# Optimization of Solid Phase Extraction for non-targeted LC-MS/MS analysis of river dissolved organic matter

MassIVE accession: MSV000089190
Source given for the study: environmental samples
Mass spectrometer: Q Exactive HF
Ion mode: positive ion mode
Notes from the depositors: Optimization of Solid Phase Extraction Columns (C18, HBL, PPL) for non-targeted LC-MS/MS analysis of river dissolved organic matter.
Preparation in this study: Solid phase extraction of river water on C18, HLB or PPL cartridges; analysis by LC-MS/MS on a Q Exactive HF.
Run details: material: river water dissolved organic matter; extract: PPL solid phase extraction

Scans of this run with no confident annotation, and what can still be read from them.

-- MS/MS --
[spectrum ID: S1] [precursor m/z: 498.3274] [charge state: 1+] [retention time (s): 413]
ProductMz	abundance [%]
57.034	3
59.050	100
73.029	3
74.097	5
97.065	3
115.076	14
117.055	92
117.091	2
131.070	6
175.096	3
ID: Tentative composition C23H48NO10+. (p = 0.66).
Peaks: 59.050 = C3H7O+ | 115.076 = C6H11O2+ | 117.055 = C5H9O3+ | 131.070 = C6H11O3+

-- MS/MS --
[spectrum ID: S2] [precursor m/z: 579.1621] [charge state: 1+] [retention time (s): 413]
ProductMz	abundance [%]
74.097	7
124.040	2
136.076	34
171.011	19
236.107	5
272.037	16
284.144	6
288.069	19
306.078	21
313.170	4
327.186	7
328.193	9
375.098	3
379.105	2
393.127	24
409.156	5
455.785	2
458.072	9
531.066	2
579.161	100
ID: The ion is C30H31N2O6S2+. (p = 0.93).
Ranked candidates for C30H31N2O6S2 [M]+: CCNc1ccc(C(=C2C=CC(=[N+](CC)Cc3cccc(S(=O)(=O)O)c3)C=C2)c2ccccc2S(=O)(=O)O)cc1: 0.30 | none of these: 0.70
Peaks: 74.097 = C4H12N+ | 124.040 = C6H6NO2+ | 136.076 = C8H10NO+ | 171.011 = C7H7O3S+ | 236.107 = C16H14NO+ | 284.144 = C21H18N+ | 288.069 = C15H14NO3S+ | 313.170 = C22H21N2+ | 327.186 = C23H23N2+ | 393.127 = C22H21N2O3S+ loss of C8H10O3S | 458.072 = C22H20NO6S2+ loss of C8H11N | 579.161 = precursor

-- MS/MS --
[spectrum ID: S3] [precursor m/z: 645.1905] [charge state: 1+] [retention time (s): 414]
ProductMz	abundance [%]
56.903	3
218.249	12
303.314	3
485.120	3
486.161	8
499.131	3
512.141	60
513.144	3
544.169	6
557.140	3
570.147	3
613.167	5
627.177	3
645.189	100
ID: Formula candidates: C24H38ClN2O16+ (67% of fragment height).
